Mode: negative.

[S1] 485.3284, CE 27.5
485.3289 (100) "C30H45O5- (precursor)"
247.1344 (26) "C15H19O3-"
441.3391 (5) "C29H45O3- (loss of CO2)"
337.2185 (4) "C23H29O2-"
217.1235 (3) "C14H17O2-"
191.1444 (3) "C13H19O-"
85.0648 (2)
248.1378 (2)
88.0393 (2)
96.9592 (2)
423.3292 (2)
59.0126 (1)
189.1282 (1) "C13H17O-"
203.1438 (1)
442.3441 (1)
57.0333 (1)
97.0647 (1)
149.0598 (1)
Result: Best ion formula, uncertain: C30H45O5-.

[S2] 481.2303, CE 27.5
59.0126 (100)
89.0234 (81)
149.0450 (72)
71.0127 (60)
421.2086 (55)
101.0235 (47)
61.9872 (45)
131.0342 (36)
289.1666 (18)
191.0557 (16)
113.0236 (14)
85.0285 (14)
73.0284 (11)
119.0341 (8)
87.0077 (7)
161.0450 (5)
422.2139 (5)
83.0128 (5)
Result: Ranked ion formulas (unconfirmed): C22H33N4O8- 0.13. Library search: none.

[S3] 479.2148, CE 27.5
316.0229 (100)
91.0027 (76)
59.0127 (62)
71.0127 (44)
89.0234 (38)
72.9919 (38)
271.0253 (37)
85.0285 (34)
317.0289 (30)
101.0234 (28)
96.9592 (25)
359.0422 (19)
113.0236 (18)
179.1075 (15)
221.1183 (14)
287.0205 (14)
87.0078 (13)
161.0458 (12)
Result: Best ion formula, uncertain: C21H35O12-.

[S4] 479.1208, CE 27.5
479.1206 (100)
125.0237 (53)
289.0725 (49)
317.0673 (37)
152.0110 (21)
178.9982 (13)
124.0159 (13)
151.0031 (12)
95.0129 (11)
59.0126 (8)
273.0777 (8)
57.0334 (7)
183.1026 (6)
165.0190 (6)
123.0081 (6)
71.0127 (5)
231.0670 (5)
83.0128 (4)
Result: Losses from the precursor: C6H10O5 to 317.0673. Ranked ion formulas (unconfirmed): C23H19N4O8- 0.21. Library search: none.

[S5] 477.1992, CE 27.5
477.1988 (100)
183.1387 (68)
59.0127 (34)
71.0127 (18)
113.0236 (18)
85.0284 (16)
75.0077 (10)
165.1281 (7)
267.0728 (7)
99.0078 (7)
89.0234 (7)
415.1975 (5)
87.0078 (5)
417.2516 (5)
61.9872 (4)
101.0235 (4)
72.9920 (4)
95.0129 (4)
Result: Ranked ion formulas (unconfirmed): C22H29N4O8- 0.34. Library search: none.

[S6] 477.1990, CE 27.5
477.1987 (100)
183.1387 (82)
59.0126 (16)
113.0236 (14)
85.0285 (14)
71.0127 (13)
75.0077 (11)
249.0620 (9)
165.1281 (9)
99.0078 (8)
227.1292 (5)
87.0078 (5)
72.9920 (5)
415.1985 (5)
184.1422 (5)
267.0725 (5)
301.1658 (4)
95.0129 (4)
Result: Ranked ion formulas (unconfirmed): C22H29N4O8- 0.27. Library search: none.

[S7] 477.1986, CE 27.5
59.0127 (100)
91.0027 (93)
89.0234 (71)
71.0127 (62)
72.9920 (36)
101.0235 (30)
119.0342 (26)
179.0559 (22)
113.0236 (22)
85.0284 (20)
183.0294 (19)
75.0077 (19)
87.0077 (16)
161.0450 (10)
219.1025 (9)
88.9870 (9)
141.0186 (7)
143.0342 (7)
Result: Likely formula C21H34O12 ([M-H]-, ion C21H33O12-).

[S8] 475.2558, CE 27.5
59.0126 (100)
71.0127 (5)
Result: Ranked ion formulas (unconfirmed): C24H35N4O6- 0.17. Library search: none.

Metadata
Study organism: Lespedeza thunbergii subsp. Formosa
Instrument: Q Exactive
Dataset: Reference metabolome of Lespedeza thunbergii subsp. Formosa, several tissues, redundant spectra removed
